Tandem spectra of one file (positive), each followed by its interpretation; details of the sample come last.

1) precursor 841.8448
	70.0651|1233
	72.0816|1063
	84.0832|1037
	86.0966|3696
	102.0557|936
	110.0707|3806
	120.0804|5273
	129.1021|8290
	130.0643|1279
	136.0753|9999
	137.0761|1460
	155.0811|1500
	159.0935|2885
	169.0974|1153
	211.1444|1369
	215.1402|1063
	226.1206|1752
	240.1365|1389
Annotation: Low-mass fragments fit 130.0643 C9H8N+, 110.0707 C5H8N3+, 86.0966 C5H12N+, 70.0651 C4H8N+. No confident formula. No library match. Eluted at 4.4 min.

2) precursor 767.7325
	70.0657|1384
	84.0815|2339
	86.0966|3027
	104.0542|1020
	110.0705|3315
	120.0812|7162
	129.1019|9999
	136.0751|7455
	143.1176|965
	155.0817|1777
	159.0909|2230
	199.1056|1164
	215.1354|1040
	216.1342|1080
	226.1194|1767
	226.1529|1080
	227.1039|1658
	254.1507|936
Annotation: Low-mass fragments fit 110.0705 C5H8N3+, 86.0966 C5H12N+, 84.0815 C5H10N+, 70.0657 C4H8N+. No confident formula. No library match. Eluted at 4.5 min.

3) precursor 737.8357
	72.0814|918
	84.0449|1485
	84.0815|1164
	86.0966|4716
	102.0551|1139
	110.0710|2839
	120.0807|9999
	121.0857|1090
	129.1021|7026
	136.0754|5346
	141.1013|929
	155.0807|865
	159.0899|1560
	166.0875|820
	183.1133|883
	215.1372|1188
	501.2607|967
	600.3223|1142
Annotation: Low-mass fragments fit 110.0710 C5H8N3+, 102.0551 C4H8NO2+, 86.0966 C5H12N+, 84.0815 C5H10N+, 84.0449 C4H6NO+, 72.0814 C4H10N+. No confident formula. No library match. Eluted at 4.4 min.

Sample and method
Sample origin: Homo sapiens
Instrument: impact
Sample metadata: clinical group: inflammatory bowel disease; material: intestinal biopsy
Tags: IBD, Biopsy, GNPS, metabolomics
Repository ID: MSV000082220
